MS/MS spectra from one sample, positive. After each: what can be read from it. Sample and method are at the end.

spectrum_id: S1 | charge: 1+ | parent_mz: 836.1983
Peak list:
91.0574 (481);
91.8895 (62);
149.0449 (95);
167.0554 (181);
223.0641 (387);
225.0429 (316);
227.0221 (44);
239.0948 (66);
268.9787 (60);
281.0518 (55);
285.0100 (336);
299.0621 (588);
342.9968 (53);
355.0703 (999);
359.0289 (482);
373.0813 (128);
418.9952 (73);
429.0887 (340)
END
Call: Likely siloxane background ion. Retention 6.3 min.

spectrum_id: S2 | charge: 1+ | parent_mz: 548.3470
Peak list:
85.1013 (144) (C6H13+);
89.0599 (999) (C4H9O2+);
91.8906 (32);
97.1012 (46) (C7H13+);
117.0909 (33);
133.0860 (553) (C6H13O3+);
177.1123 (163) (C8H17O4+);
257.2469 (112) (C16H33O2+);
283.1755 (175) (C12H27O7+);
301.2743 (51) (C18H37O3+);
371.1630 (32);
451.3632 (753) (C24H51O7+);
468.3905 (107)
END
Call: [M+NH4]+ of C24H50O10S; a weak lead is CCCCCCCCCCCCOCCOCCOCCOCCOCCOCCOS(=O)(=O)O or something close to it. Likely class: Organic sulfuric acids and derivatives. Retention 5.5 min.
Possible structures for C24H50O10S [M+NH4]+ (probability): CCCCCCCCCCCCOCCOCCOCCOCCOCCOCCOS(=O)(=O)O: 0.70 | something else: 0.30

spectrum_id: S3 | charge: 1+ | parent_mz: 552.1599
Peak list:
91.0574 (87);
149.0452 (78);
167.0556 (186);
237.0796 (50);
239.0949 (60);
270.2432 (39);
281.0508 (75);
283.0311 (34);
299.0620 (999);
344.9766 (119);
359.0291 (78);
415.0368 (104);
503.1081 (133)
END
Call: Likely siloxane background ion. Retention 6.2 min.

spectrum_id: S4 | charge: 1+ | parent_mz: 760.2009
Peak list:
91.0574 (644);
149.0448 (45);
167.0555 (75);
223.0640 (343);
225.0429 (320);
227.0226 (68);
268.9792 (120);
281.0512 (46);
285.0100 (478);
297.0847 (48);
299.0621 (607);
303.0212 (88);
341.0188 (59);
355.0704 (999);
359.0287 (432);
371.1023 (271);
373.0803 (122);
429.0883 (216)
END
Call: Likely siloxane background ion. Retention 6.1 min.

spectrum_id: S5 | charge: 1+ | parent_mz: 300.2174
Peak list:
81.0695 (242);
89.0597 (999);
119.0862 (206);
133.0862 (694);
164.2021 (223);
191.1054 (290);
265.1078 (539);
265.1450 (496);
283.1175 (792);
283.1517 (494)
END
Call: Composition C16H30NO4+; not identified further. This scan alone may not settle the call. Retention 5.4 min.

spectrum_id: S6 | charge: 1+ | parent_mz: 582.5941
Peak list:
237.0795 (126);
281.2954 (337) (C18H37N2+);
282.2794 (999) (C18H36NO+);
299.3060 (285) (C18H39N2O+);
537.5356 (289) (C34H69N2O2+)
END
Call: [M+NH4]+ of C36H72N2O2; a weak lead is N-[2-(hexadecanoylamino)ethyl]octadecanamide, CCCCCCCCCCCCCCCCCC(=O)NCCNC(=O)CCCCCCCCCCCCCCC or something close to it. Retention 6.1 min.
Possible structures for C36H72N2O2 [M+NH4]+ (probability): N-[2-(hexadecanoylamino)ethyl]octadecanamide, CCCCCCCCCCCCCCCCCC(=O)NCCNC(=O)CCCCCCCCCCCCCCC: 0.65 | something else: 0.35

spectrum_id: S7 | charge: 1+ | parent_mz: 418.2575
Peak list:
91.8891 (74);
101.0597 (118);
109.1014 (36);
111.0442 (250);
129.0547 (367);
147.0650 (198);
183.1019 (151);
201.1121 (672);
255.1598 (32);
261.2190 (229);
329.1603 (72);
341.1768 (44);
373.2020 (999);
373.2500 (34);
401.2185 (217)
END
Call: Formula candidates: C24H36NO5+ 0.32. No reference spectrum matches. Retention 5.9 min.

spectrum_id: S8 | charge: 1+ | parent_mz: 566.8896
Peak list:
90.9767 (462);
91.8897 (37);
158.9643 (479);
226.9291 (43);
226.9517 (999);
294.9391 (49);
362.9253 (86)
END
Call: Likely inorganic or metal-containing ion. Retention 0.6 min.

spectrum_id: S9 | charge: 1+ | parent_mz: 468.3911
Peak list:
85.1012 (143) (C6H13+);
89.0598 (999);
97.1012 (41) (C7H13+);
111.1166 (32);
117.0904 (36);
133.0860 (525);
177.1122 (145);
257.2482 (93) (C16H33O2+);
283.1753 (140) (C12H27O7+);
301.2737 (57);
451.3629 (244) (C24H51O7+)
END
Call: Likely formula C24H50O7 ([M+NH4]+, ion C24H54NO7+). Likely class: Organooxygen compounds. Retention 5.5 min.
Possible structures for C24H50O7 [M+NH4]+ (probability): Hexaethylene glycol monododecyl ether, CCCCCCCCCCCCOCCOCCOCCOCCOCCOCCO: 0.38 | CCCCCCCCCCC(C)OCCOCCOCCOCCOCCOCCO (in silico): 0.05 | something else: 0.57

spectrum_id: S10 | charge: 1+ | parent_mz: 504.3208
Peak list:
85.1014 (143) (C6H13+);
89.0598 (999) (C4H9O2+);
97.1011 (34);
133.0860 (594) (C6H13O3+);
177.1126 (136) (C8H17O4+);
195.1220 (38);
239.1490 (268) (C10H23O6+);
257.2475 (81) (C16H33O2+);
301.2745 (30);
407.3372 (983) (C22H47O6+)
END
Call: [M+NH4]+ of C22H46O9S; probably C12-alkyl-5-ethoxy-sulfate, CCCCCCCCCCCCOCCOCCOCCOCCOCCOS(=O)(=O)O or a near isomer. Likely class: Organic sulfuric acids and derivatives. Retention 5.5 min.
Possible structures for C22H46O9S [M+NH4]+ (probability): C12-alkyl-5-ethoxy-sulfate, CCCCCCCCCCCCOCCOCCOCCOCCOCCOS(=O)(=O)O: 0.74 | something else: 0.26

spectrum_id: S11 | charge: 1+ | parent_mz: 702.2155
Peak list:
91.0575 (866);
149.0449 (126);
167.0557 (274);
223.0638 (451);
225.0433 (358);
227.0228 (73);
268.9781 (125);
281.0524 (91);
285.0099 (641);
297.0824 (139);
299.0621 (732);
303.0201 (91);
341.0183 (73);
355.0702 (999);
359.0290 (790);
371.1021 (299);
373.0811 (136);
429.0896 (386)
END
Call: Likely siloxane background ion. Retention 6.3 min.

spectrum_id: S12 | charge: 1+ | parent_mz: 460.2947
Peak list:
85.1014 (121) (C6H13+);
89.0598 (799) (C4H9O2+);
107.0704 (47) (C4H11O3+);
133.0860 (374) (C6H13O3+);
151.0970 (53) (C6H15O4+);
177.1123 (108) (C8H17O4+);
195.1230 (374) (C8H19O5+);
257.2483 (36);
363.3107 (999) (C20H43O5+)
END
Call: [M+NH4]+ of C20H42O8S; probably CCCCCCCCCCCCOCCOCCOCCOCCOS(=O)(=O)O or a near isomer. Likely class: Organic sulfuric acids and derivatives. Retention 5.4 min.
Possible structures for C20H42O8S [M+NH4]+ (probability): CCCCCCCCCCCCOCCOCCOCCOCCOS(=O)(=O)O: 0.75 | something else: 0.25

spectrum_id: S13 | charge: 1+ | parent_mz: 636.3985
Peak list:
85.1014 (146) (C6H13+);
87.0443 (64) (C4H7O2+);
89.0598 (999) (C4H9O2+);
117.0910 (42) (C6H13O2+);
133.0860 (483) (C6H13O3+);
177.1125 (168) (C8H17O4+);
257.2477 (99) (C16H33O2+);
283.1740 (30);
301.2731 (54) (C18H37O3+);
371.2284 (72) (C16H35O9+);
539.4153 (346) (C28H59O9+);
556.4420 (230);
619.3600 (36)
END
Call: [M+NH4]+ of C28H58O12S; probably CCCCCCCCCCCCOCCOCCOCCOCCOCCOCCOCCOCCOS(=O)(=O)O or a near isomer. Likely class: Organic sulfuric acids and derivatives. Retention 5.6 min.
Possible structures for C28H58O12S [M+NH4]+ (probability): CCCCCCCCCCCCOCCOCCOCCOCCOCCOCCOCCOCCOS(=O)(=O)O: 0.72 | something else: 0.28

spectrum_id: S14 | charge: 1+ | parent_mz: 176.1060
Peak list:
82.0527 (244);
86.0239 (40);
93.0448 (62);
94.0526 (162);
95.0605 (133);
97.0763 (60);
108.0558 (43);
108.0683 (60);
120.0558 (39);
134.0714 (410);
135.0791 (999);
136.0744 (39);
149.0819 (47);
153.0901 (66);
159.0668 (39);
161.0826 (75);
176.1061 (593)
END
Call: No confident formula. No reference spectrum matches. Retention 6.1 min.

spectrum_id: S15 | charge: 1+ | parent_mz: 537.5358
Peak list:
281.2954 (299) (C18H37N2+);
282.2794 (999) (C18H36NO+);
299.3060 (248) (C18H39N2O+);
537.5350 (105) (C34H69N2O2+ (precursor))
END
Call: [M+H]+ of C34H68N2O2; probably N-[2-(hexadecanoylamino)ethyl]hexadecanamide, CCCCCCCCCCCCCCCC(=O)NCCNC(=O)CCCCCCCCCCCCCCC or a near isomer. Likely class: Fatty Acyls. Retention 6.1 min.
Possible structures for C34H68N2O2 [M+H]+ (probability): N-[2-(hexadecanoylamino)ethyl]hexadecanamide, CCCCCCCCCCCCCCCC(=O)NCCNC(=O)CCCCCCCCCCCCCCC: 0.73 | 2-hexyl-N-[2-(2-hexyldecanoylamino)ethyl]decanamide, CCCCCCCCC(CCCCCC)C(=O)NCCNC(=O)C(CCCCCC)CCCCCCCC: 0.04 | something else: 0.23

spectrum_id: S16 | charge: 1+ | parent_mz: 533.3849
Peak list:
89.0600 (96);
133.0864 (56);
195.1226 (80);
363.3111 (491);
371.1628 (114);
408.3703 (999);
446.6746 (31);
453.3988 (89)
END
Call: Fragments with one fitting formula: 133.0864 C6H13O3+, 89.0600 C4H9O2+. No confident formula. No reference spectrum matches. Retention 5.4 min.

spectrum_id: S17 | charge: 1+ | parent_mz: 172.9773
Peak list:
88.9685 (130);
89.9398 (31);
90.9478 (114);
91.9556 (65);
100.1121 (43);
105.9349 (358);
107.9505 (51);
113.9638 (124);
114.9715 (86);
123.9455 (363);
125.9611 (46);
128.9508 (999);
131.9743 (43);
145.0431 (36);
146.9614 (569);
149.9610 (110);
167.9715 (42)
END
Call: Likely inorganic or metal-containing ion. Retention 0.8 min.

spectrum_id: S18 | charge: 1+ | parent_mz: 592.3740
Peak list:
85.1013 (131) (C6H13+);
87.0442 (44) (C4H7O2+);
89.0598 (999) (C4H9O2+);
97.1012 (64) (C7H13+);
111.1169 (37);
117.0909 (41) (C6H13O2+);
133.0860 (588) (C6H13O3+);
177.1122 (209) (C8H17O4+);
221.1385 (46) (C10H21O5+);
257.2481 (120) (C16H33O2+);
301.2752 (72) (C18H37O3+);
327.2014 (125) (C14H31O8+);
495.3895 (559) (C26H55O8+);
512.4167 (221)
END
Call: [M+NH4]+ of C26H54O11S; a weak lead is CCCCCCCCCCCCOCCOCCOCCOCCOCCOCCOCCOS(=O)(=O)O or something close to it. Likely class: Organic sulfuric acids and derivatives. Retention 5.5 min.
Possible structures for C26H54O11S [M+NH4]+ (probability): CCCCCCCCCCCCOCCOCCOCCOCCOCCOCCOCCOS(=O)(=O)O: 0.57 | something else: 0.43

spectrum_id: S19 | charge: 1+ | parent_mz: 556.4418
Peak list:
85.1014 (225) (C6H13+);
87.0445 (75) (C4H7O2+);
89.0598 (999) (C4H9O2+);
91.0577 (109);
117.0913 (66) (C6H13O2+);
133.0860 (628) (C6H13O3+);
177.1127 (183) (C8H17O4+);
223.0647 (84);
257.2485 (72) (C16H33O2+);
285.0104 (63);
300.0626 (69);
301.0606 (49);
356.0721 (69);
357.0697 (112);
371.1628 (71);
371.2309 (68);
373.0969 (68);
539.4194 (115) (C28H59O9+)
END
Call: [M+NH4]+ of C28H58O9; a weak lead is Octaethylene glycol monododecyl ether, CCCCCCCCCCCCOCCOCCOCCOCCOCCOCCOCCOCCO or something close to it. Likely class: Organooxygen compounds. Retention 5.6 min.
Possible structures for C28H58O9 [M+NH4]+ (probability): Octaethylene glycol monododecyl ether, CCCCCCCCCCCCOCCOCCOCCOCCOCCOCCOCCOCCO: 0.55 | something else: 0.45

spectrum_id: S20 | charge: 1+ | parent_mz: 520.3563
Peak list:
122.8974 (72);
222.0005 (69);
225.0435 (134);
251.0469 (414) (C12H12O4P+);
295.8271 (77);
299.0624 (141);
307.1101 (497) (C16H20O4P+);
363.1720 (999) (C20H28O4P+);
391.7637 (77);
419.2353 (351) (C24H36O4P+);
475.2995 (207) (C28H44O4P+);
520.3616 (152) (C30H51NO4P+ (precursor))
END
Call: Tentatively bis(2,4-ditert-butylphenyl) ethyl phosphate, CCOP(=O)(Oc1ccc(C(C)(C)C)cc1C(C)(C)C)Oc1ccc(C(C)(C)C)cc1C(C)(C)C (C30H47O4P, [M+NH4]+). Retention 6.1 min.
Possible structures for C30H47O4P [M+NH4]+ (probability): bis(2,4-ditert-butylphenyl) ethyl phosphate, CCOP(=O)(Oc1ccc(C(C)(C)C)cc1C(C)(C)C)Oc1ccc(C(C)(C)C)cc1C(C)(C)C: 0.63 | something else: 0.37

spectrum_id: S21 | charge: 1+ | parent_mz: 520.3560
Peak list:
78.8819 (33);
80.8896 (32);
89.9629 (31);
251.0470 (321) (C12H12O4P+);
264.8665 (34);
288.3134 (34);
307.1095 (643) (C16H20O4P+);
309.2202 (38);
361.3353 (41);
363.1725 (999) (C20H28O4P+);
382.3047 (38);
419.2353 (381) (C24H36O4P+);
475.2960 (215) (C28H44O4P+);
520.3622 (80)
END
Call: Tentatively bis(2,4-ditert-butylphenyl) ethyl phosphate, CCOP(=O)(Oc1ccc(C(C)(C)C)cc1C(C)(C)C)Oc1ccc(C(C)(C)C)cc1C(C)(C)C (C30H47O4P, [M+NH4]+). Retention 5.7 min.
Possible structures for C30H47O4P [M+NH4]+ (probability): bis(2,4-ditert-butylphenyl) ethyl phosphate, CCOP(=O)(Oc1ccc(C(C)(C)C)cc1C(C)(C)C)Oc1ccc(C(C)(C)C)cc1C(C)(C)C: 0.64 | something else: 0.36

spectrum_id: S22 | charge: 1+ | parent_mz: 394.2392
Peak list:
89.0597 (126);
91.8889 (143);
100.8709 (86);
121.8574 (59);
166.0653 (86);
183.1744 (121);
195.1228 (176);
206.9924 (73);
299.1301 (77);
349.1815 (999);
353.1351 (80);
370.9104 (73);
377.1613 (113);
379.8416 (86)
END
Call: Mass differences fit C2H7N to 349.1815. Fragments with one fitting formula: 89.0597 C4H9O2+. No confident formula. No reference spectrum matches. Retention 5.6 min.

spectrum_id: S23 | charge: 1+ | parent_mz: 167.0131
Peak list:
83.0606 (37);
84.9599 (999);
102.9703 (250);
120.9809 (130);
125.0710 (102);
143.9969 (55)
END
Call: Likely inorganic or metal-containing ion. Retention 0.7 min.

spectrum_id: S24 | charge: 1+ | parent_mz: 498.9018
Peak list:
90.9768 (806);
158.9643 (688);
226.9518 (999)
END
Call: Likely salt cluster ion: C7H3O10F6Na6+. Retention 0.6 min.

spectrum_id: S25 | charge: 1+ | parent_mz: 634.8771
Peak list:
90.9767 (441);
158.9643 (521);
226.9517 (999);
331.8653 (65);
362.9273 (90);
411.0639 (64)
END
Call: Likely inorganic or metal-containing ion. Retention 0.6 min.

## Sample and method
Instrument: Q Exactive
Study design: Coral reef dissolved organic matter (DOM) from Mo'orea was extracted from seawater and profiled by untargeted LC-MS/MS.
Method: Q Exactive LC-MS/MS, PPL extract
Run type: blank
Study: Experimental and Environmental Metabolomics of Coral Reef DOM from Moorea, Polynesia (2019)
